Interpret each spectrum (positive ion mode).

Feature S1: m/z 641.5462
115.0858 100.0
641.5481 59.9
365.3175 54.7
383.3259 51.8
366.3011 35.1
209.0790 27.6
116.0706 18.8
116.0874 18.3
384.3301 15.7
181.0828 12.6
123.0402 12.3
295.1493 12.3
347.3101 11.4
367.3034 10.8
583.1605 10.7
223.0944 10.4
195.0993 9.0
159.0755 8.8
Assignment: Small ions: 159.0755 C6H11N2O3+, 116.0706 C5H10NO2+, 115.0858 C5H11N2O+. No formula scored well. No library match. It comes off at 6.2 min.

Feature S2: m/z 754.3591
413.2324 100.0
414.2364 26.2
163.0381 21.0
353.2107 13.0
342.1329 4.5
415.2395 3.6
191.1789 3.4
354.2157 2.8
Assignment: Formula candidates: C44H52NO10+, score 0.38. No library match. It comes off at 6.5 min.

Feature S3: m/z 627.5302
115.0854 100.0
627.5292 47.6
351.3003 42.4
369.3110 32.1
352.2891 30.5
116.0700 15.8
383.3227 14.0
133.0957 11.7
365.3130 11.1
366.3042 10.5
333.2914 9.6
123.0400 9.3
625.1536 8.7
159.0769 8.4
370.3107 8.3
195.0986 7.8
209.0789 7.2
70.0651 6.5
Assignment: C36H71N2O6+; most likely C36H70N2O6 as [M+H]+. No structure assigned. Class: Carboxylic acids and derivatives. Confidence 0.85. It comes off at 6.0 min.
Assigned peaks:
- 70.0651 = C4H8N+
- 115.0854 = C5H11N2O+
- 116.0700 = C5H10NO2+
- 133.0957 = C5H13N2O2+
- 209.0789 = C11H13O4+
- 351.3003 = C21H39N2O2+
- 365.3130 = C22H41N2O2+
- 369.3110 = C21H41N2O3+
- 627.5292 = C36H71N2O6+ (precursor)

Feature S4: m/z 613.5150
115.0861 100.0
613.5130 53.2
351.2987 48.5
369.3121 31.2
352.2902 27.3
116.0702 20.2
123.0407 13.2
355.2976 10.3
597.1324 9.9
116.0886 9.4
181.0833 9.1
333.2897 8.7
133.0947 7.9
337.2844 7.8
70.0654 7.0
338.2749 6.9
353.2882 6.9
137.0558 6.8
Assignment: Small ions: 116.0702 C5H10NO2+, 115.0861 C5H11N2O+, 70.0654 C4H8N+. No formula scored well. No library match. It comes off at 5.9 min.

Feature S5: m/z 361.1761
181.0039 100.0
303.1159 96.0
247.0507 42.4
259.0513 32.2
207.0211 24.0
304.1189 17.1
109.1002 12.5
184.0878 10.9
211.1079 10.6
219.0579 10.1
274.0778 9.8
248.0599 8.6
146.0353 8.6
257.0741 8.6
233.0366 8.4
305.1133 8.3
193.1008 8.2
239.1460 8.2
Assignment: Small ions: 109.1002 C8H13+. No formula scored well. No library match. It comes off at 5.4 min.

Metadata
Organism: Lophiostoma corticola
Mass spectrometer: impact HD
Study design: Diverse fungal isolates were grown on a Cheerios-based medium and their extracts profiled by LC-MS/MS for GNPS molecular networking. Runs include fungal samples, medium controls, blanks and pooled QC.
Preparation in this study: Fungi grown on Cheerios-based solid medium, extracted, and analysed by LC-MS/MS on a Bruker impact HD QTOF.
Medium: Cheerios-based medium
Material: fungal culture extract
Study: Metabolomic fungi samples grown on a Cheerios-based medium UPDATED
Tags: Metabolomic, fungi, Microbes, Cheerios
MassIVE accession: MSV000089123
